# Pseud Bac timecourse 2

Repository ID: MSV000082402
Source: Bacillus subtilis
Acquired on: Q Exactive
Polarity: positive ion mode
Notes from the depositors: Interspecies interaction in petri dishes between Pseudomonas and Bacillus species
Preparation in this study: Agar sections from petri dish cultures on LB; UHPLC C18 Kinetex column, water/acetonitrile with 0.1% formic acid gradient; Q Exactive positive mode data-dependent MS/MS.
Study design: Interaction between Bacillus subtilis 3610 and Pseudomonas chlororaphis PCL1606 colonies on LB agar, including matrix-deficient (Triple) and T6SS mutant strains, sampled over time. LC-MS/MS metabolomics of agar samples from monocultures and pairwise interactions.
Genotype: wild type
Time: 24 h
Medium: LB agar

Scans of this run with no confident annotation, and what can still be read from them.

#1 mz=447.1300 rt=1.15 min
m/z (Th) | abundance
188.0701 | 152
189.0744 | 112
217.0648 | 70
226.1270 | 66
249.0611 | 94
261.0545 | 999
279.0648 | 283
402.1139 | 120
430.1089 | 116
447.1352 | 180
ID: Ranked ion formulas (unconfirmed): C23H19N4O6+ (score 0.10, explains 77%).

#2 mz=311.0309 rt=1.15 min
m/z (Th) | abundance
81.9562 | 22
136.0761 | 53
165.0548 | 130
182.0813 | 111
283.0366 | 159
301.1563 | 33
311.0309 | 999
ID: Ranked ion formulas (unconfirmed): C10H12N2NaO6S+ (score 0.37, explains 80%). Precursor loses CO to 283.0366.

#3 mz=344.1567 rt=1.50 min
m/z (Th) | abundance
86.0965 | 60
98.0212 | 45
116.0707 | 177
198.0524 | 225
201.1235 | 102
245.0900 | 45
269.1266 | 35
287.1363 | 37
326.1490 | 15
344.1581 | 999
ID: [M+Na]+ of C16H23N3O4; a weak lead is Val-Phe-Gly, CC(C)C(N)C(=O)NC(Cc1ccccc1)C(=O)NCC(=O)O or something close to it. Another ion of the same compound would help confirm this.
Peak assignments: 86.0965 = C5H12N+; 98.0212 = C2H5NNaO2+; 116.0707 = C5H10NO2+; 198.0524 = C10H9NNaO2+ (C6H14N2O2 lost); 201.1235 = C9H17N2O3+ (C7H6NNaO lost); 245.0900 = C11H14N2NaO3+ (C5H9NO lost); 269.1266 = C14H18N2NaO2+ (C2H5NO2 lost); 287.1363 = C14H20N2NaO3+ (C2H3NO lost); 326.1490 = C16H21N3NaO3+ (H2O lost); 344.1581 = C16H23N3NaO4+ (precursor)

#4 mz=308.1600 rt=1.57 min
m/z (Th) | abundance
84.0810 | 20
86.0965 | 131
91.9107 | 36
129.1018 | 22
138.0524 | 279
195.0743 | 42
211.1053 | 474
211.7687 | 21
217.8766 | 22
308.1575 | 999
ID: C13H23N3NaO4+; most likely C13H23N3O4 as [M+Na]+. No structure assigned.
Possible structures for C13H23N3O4 [M+Na]+ (probability): Val-Ala-Pro, CC(NC(=O)C(N)C(C)C)C(=O)N1CCCC1C(=O)O 45%; Ala-Val-Pro, CC(N)C(=O)NC(C(=O)N1CCCC1C(=O)O)C(C)C 9%; none of these 46%
Peak assignments: 84.0810 = C5H10N+; 86.0965 = C5H12N+; 129.1018 = C6H13N2O+ (C7H10NNaO3 lost); 138.0524 = C5H9NNaO2+ (C8H14N2O2 lost); 195.0743 = C7H12N2NaO3+ (C6H11NO lost); 211.1053 = C8H16N2NaO3+ (C5H7NO lost); 308.1575 = C13H23N3NaO4+ (precursor)

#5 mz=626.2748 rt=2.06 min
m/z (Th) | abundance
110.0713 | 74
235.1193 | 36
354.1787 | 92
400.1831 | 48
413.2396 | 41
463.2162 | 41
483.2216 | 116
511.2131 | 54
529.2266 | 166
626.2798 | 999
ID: Small ions: 110.0713 C5H8N3+. Commonly read as 110.0713 (histidine immonium), though other structures fit.

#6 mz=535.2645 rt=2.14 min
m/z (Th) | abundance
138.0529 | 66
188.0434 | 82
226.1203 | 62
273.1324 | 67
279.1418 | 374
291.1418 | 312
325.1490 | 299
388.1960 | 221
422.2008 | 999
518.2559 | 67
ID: Ion formula C26H36N6NaO5+; adduct and structure open. Likely class: Polypeptides. A better scan would help confirm this.
Peak assignments: 138.0529 = C5H9NNaO2+; 188.0434 = C7H7N3NaO2+; 226.1203 = C13H17NNaO+; 273.1324 = C12H18N4NaO2+; 325.1490 = C12H22N4NaO5+; 388.1960 = C17H27N5NaO4+ (C9H9NO lost)

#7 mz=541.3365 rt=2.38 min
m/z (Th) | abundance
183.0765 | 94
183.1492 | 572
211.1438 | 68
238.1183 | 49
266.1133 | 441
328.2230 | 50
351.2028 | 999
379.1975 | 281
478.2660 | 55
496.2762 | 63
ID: Unassigned.

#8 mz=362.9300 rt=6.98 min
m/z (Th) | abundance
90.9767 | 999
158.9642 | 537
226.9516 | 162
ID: Reads as salt cluster ion (C2H9O10SNa6+).

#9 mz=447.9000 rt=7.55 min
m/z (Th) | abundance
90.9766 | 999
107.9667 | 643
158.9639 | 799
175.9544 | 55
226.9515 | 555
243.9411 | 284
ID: Likely inorganic or metal-containing ion.
